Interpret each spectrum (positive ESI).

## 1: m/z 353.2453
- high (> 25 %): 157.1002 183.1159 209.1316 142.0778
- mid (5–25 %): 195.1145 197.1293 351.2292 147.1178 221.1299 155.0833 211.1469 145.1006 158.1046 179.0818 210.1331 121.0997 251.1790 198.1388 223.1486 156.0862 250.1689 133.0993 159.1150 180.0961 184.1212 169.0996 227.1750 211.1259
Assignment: Ion formula probably C24H33O2+. This spectrum alone may not be enough to confirm it. Confidence 0.66. Retention time: 6.0 min.

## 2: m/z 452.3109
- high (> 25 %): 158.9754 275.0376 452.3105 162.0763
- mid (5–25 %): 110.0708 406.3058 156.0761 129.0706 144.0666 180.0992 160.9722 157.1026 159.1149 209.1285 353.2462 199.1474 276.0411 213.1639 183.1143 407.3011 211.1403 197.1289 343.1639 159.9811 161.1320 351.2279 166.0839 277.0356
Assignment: The ion is C24H42N3O5+. This scan alone may not settle the call. Retention time: 5.8 min.

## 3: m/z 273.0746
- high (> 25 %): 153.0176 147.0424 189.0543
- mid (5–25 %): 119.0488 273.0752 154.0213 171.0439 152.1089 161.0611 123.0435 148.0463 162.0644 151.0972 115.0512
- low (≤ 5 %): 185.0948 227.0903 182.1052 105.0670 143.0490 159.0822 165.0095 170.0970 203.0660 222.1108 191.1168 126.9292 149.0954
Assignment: Tentatively naringenin, O=C1CC(c2ccc(O)cc2)Oc2cc(O)cc(O)c21 or a related isomer (C15H12O5, [M+H]+). Confidence 0.56. Retention time: 5.7 min.

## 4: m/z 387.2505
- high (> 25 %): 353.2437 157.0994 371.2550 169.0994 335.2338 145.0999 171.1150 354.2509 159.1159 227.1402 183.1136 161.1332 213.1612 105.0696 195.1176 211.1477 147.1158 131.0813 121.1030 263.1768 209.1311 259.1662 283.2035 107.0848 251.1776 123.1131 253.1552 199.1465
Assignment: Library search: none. Ranked ion formulas (unconfirmed): C22H36NaO4+ (83% of fragment height). By mass alone: 159.1159 C12H15+, 147.1158 C11H15+, 107.0848 C8H11+, 105.0696 C8H9+. Retention time: 6.0 min.

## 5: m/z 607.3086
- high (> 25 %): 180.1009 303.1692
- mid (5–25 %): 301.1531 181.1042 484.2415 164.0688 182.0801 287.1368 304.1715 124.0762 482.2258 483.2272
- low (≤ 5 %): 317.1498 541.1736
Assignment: Ion C33H43N4O7+, likely [M+H]+ of C33H42N4O7; structure open. Confidence 0.85. Retention time: 6.0 min.

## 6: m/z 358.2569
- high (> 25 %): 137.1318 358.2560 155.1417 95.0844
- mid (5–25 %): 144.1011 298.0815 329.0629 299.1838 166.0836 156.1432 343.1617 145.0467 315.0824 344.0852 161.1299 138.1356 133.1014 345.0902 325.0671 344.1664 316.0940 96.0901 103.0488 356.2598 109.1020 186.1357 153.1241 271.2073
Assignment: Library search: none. Ranked ion formulas (unconfirmed): C19H36NO5+ (50% of fragment height). Losses from the precursor: C3H9N to 299.1838. By mass alone: 137.1318 C10H17+, 133.1014 C10H13+. Retention time: 6.0 min.

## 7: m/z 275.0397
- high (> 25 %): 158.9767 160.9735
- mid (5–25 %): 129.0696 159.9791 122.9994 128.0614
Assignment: Ion formula probably C16H13Cl2+. Confidence 0.65. Retention time: 6.2 min.

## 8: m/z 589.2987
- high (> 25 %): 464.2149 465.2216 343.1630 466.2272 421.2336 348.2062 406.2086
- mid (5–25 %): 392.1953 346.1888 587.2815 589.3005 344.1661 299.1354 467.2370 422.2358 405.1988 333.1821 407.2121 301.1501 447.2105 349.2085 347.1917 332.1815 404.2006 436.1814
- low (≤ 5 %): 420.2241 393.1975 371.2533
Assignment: Ion C33H41N4O6+, likely [M+H]+ of C33H40N4O6; structure open. Class: Tetrapyrroles and derivatives. Confidence 0.85. Retention time: 6.2 min.
Possible structures for C33H40N4O6 [M+H]+ (probability): 13% CC=C1C(=CC2=NC(=Cc3[nH]c(CC4NC(=O)C(CC)=C4C)c(C)c3CCC(=O)O)C(CCC(=O)O)=C2C)NC(=O)C1C (in silico); 87% none of these

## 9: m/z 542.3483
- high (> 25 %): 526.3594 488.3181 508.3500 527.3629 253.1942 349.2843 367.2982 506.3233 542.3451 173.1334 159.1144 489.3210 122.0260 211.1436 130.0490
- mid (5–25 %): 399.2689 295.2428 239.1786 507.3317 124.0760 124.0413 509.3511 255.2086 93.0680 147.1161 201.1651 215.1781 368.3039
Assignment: Ion formula probably C29H52NO6S+. This scan alone may not settle the call. Retention time: 6.3 min.

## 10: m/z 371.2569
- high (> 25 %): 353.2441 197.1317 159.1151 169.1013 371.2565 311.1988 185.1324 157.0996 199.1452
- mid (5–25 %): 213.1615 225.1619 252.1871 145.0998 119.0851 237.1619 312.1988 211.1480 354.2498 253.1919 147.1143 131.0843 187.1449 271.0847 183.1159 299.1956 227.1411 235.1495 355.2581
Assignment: Ion C24H35O3+, likely [M+H-2H2O]+ of C24H38O5; structure open. Retention time: 5.8 min.

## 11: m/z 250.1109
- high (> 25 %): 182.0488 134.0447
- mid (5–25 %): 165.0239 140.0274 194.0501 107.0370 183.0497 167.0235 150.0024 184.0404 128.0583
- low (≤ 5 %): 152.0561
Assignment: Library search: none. Ranked ion formulas (unconfirmed): C10H20NO4S+ (55% of fragment height). Losses from the precursor: C5H8 to 182.0488. Retention time: 5.8 min.

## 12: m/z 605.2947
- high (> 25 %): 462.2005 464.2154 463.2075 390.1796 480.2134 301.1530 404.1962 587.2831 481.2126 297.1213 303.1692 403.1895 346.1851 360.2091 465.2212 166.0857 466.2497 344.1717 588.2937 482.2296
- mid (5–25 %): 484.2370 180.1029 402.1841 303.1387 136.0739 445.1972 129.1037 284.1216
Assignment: Ion formula probably C33H41N4O7+. Confidence 0.58. Retention time: 5.8 min.
Possible structures for C33H40N4O7 [M+H]+ (probability): 11% C=CC1=C(C)C(=O)NC1Cc1[nH]c(CC2=C(C)C3C(=O)C(=O)C(=C4NC(C(=O)O)C(C)C4CCC(=O)O)C3N2)c(CC)c1C; 89% none of these

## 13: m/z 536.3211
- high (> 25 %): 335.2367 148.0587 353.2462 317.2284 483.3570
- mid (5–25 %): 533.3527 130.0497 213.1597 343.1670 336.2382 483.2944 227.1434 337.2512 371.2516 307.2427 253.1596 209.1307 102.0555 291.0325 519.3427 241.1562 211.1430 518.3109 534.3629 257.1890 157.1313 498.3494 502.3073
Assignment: The ion is C29H46NO8+. Retention time: 5.8 min.

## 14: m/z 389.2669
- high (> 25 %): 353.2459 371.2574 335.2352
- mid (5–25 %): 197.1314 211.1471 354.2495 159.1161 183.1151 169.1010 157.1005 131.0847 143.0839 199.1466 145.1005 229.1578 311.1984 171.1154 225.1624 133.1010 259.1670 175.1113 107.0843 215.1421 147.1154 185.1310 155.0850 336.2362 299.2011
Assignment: [M+H-H2O]+ of C24H38O5; best candidate, uncertain: 7-Ketodeoxycholic acid, CC(CCC(=O)O)C1CCC2C3C(=O)CC4CC(O)CCC4(C)C3CC(O)C12C. Confidence 0.67. Retention time: 5.8 min.
Possible structures (probability): 67% 7-Ketodeoxycholic acid, CC(CCC(=O)O)C1CCC2C3C(=O)CC4CC(O)CCC4(C)C3CC(O)C12C as [M+H-H2O]+; 4% CC(CCC(=O)O)C1CCC2C3=CCC4CC(O)CCC4(C)C3=CC(O)C21C as [M+H]+; 29% none of these

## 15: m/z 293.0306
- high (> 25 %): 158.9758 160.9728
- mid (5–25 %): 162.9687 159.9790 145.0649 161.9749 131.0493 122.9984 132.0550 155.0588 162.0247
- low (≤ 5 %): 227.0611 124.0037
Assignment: Reads as calcium adduct ion (CaC10H14O6Na+). Confidence 0.53. Retention time: 5.8 min.

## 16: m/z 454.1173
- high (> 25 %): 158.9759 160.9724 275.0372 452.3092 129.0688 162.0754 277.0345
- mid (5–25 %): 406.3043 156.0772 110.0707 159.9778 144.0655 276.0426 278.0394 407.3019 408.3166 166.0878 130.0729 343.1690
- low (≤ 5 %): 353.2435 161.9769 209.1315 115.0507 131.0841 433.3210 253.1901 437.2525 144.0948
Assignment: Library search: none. No confident formula. By mass alone: 144.0655 C6H10NO3+, 129.0688 C10H9+, 110.0707 C5H8N3+. Often a marker: 110.0707 (histidine immonium); isomers are possible. Retention time: 5.8 min.

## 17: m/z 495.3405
- high (> 25 %): 441.3096 337.2511 459.3192 105.0663 213.1618 495.3410
- mid (5–25 %): 442.3126 424.2819 338.2520 209.1301 187.1059 211.1458 159.1161 319.2427 395.3109 227.1382 460.3228 389.0896 269.1880 343.1640 210.1349 477.3299 142.0508 227.1738 199.1478 423.2998 107.0861 166.0902
Assignment: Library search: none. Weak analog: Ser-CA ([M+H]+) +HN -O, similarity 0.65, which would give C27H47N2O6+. No confident formula. Losses from the precursor: H2O to 477.3299, 2 H2O to 459.3192, 3 H2O to 441.3096. By mass alone: 159.1161 C12H15+, 107.0861 C8H11+. Retention time: 5.7 min.

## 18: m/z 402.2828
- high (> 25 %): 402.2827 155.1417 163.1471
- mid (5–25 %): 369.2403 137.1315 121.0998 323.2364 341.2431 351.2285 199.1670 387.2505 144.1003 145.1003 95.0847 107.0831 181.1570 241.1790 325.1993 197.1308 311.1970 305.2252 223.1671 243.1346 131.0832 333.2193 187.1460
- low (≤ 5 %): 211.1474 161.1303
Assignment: Ion formula probably C21H40NO6+. Retention time: 6.0 min.

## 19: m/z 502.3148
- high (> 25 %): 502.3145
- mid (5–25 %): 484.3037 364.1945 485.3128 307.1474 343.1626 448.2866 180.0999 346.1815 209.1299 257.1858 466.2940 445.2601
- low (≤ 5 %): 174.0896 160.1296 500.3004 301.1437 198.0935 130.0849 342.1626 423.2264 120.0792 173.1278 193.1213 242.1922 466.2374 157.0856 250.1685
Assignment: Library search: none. No confident formula. Losses from the precursor: H2O to 484.3037, 2 H2O to 466.2940. Retention time: 5.7 min.

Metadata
The study covers: Homo sapiens, Rattus norvegicus
Acquired on: maXis
Preparation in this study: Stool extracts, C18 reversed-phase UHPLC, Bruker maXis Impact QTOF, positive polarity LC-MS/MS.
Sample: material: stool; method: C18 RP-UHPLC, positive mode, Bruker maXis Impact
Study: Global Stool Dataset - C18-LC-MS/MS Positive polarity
